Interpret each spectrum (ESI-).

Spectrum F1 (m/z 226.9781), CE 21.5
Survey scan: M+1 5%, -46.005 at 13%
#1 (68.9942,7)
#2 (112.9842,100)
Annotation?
Reads as inorganic or metal-containing ion. This scan alone may not settle the call. (p = 0.78). tR 1218 s.

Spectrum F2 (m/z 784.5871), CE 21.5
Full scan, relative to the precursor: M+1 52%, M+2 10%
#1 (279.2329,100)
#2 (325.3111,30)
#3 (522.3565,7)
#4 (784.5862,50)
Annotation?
Likely formula C44H84NO8P ([M-H]-, ion C44H83NO8P-). Class: Glycerophospholipids. (p = 1.00). tR 1219 s.
Fragment ions: 784.5862 = precursor; 522.3565 = C26H53NO7P-; 325.3111 = C21H41O2-; 279.2329 = C18H31O2-

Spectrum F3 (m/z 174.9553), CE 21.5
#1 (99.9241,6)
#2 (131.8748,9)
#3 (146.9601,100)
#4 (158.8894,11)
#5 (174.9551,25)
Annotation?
Reads as inorganic or metal-containing ion. This scan alone may not settle the call. (p = 0.78). tR 1217 s.

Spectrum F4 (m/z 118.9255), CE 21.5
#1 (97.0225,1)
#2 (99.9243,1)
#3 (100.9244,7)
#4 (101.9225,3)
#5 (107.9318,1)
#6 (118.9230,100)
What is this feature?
Reads as inorganic or metal-containing ion. (p = 0.80) The spectrum may be mixed. tR 1218 s.

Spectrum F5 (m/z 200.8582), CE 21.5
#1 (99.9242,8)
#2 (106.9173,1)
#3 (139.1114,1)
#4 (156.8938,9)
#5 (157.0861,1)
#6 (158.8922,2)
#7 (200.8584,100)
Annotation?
Reads as inorganic or metal-containing ion. (p = 0.80). tR 1216 s.

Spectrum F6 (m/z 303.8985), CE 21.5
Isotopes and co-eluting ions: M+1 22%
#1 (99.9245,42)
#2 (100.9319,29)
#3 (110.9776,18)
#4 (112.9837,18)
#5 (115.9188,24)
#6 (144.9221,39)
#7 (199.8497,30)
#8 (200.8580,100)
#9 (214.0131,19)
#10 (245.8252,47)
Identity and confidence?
Reads as inorganic or metal-containing ion. (p = 0.80). tR 1217 s.

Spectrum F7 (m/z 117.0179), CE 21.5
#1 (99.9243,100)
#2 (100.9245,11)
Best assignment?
Reads as inorganic or metal-containing ion. This scan alone may not settle the call. (p = 0.78) The spectrum may be mixed. tR 1220 s.

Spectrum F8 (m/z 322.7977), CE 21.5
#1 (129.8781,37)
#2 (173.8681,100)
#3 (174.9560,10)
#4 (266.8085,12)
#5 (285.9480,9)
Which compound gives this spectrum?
Reads as inorganic or metal-containing ion. (p = 0.80). tR 1217 s.

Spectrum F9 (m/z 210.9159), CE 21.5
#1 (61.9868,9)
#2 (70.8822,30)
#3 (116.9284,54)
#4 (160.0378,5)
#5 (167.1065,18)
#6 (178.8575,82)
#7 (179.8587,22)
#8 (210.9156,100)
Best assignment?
Reads as inorganic or metal-containing ion. (p = 0.80). tR 1217 s.

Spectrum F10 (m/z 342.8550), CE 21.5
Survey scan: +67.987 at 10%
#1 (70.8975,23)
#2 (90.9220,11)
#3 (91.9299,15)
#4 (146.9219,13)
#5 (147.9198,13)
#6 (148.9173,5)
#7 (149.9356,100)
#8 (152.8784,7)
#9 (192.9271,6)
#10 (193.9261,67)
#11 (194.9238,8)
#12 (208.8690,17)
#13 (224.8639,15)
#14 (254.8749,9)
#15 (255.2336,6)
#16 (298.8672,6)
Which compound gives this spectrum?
Reads as inorganic or metal-containing ion. (p = 0.80). tR 1219 s.

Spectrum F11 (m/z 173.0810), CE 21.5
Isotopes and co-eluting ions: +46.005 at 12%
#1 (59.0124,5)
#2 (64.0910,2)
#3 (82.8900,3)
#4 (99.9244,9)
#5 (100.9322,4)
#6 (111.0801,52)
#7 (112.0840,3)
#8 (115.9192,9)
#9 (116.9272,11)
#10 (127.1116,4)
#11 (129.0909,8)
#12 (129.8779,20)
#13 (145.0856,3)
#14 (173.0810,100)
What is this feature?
Reads as inorganic or metal-containing ion. This scan alone may not settle the call. (p = 0.78). tR 1221 s.

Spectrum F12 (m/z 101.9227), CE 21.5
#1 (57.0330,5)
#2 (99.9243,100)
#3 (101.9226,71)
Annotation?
Reads as inorganic or metal-containing ion. (p = 0.65) The spectrum may be mixed. tR 1217 s.

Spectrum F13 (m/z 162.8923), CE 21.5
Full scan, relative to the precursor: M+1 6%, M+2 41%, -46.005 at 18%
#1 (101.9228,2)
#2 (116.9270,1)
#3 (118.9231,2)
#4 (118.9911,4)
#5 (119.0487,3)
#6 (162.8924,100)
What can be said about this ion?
Reads as inorganic or metal-containing ion. This scan alone may not settle the call. (p = 0.78). tR 1223 s.

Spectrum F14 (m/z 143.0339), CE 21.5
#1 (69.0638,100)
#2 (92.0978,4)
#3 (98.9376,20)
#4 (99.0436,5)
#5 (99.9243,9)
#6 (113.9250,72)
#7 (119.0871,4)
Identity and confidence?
Reads as inorganic or metal-containing ion. This scan alone may not settle the call. (p = 0.78) The spectrum may be mixed. tR 1220 s.

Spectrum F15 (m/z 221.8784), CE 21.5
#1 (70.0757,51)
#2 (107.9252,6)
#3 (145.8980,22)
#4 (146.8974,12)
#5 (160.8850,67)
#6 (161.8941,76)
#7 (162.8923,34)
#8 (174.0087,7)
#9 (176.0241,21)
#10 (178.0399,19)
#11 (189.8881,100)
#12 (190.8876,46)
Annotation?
Reads as inorganic or metal-containing ion. (p = 0.80). tR 1223 s.

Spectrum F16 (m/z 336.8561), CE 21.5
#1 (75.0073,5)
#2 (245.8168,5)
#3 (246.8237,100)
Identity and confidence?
Reads as inorganic or metal-containing ion. (p = 0.80). tR 1217 s.

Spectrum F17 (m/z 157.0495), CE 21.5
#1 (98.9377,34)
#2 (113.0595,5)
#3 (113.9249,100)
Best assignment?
Reads as inorganic or metal-containing ion. (p = 0.80) The spectrum may be mixed. tR 1222 s.

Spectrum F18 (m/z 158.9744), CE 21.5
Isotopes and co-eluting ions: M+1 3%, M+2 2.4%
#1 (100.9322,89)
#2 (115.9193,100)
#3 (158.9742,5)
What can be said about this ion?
Reads as inorganic or metal-containing ion. (p = 0.80). tR 1218 s.

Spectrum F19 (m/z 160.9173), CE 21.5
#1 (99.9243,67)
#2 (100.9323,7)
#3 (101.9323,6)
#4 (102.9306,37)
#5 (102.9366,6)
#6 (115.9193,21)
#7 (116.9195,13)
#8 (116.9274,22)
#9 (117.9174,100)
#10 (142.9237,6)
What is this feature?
Reads as inorganic or metal-containing ion. (p = 0.80) The spectrum may be mixed. tR 1218 s.

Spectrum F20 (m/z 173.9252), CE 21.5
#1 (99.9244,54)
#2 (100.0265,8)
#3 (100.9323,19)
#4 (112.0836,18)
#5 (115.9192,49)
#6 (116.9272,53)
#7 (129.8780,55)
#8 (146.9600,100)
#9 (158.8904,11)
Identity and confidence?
Reads as inorganic or metal-containing ion. (p = 0.80). tR 1223 s.

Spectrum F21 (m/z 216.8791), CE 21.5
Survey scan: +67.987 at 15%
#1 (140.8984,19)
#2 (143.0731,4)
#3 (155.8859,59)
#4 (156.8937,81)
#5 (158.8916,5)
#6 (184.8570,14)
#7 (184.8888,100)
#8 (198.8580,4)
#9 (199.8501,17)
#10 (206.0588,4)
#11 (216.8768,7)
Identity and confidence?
Reads as inorganic or metal-containing ion. (p = 0.80). tR 1223 s.

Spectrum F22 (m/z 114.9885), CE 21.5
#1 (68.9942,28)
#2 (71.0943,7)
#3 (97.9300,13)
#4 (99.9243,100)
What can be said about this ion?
Reads as inorganic or metal-containing ion. This scan alone may not settle the call. (p = 0.78) The spectrum may be mixed. tR 1222 s.

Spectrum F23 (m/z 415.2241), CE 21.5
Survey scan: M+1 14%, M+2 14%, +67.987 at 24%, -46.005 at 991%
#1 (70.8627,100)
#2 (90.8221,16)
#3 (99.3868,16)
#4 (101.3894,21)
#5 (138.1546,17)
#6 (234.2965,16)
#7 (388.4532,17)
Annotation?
Best ion formula, uncertain: C23H31N2O5-. This ion alone may not settle the call. Some main peaks are unassigned, so the spectrum may be mixed. tR 1220 s.

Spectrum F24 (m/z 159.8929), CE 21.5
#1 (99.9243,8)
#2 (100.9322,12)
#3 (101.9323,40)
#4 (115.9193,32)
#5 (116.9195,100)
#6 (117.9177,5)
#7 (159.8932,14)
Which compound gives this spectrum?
Reads as inorganic or metal-containing ion. (p = 0.80) The spectrum may be mixed. tR 1218 s.

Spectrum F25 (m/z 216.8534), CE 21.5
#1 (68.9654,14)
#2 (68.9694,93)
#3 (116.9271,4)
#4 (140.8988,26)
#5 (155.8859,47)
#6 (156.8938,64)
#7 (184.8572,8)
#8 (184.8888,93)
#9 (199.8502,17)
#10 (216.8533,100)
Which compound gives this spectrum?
Reads as inorganic or metal-containing ion. (p = 0.80) The spectrum may be mixed. tR 1221 s.

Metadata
Source: Solanum lycopersicum
MS platform: Thermo Q Exactive Plus Orbitrap
Study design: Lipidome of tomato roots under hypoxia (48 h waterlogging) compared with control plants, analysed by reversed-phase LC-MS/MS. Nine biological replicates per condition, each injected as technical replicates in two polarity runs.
This injection: material: roots; strain: Moneymaker; treatment: hypoxia (48 h waterlogging); extract: isopropanol/chloroform/methanol lipid extraction; method: C30 reversed phase, negative mode
Study: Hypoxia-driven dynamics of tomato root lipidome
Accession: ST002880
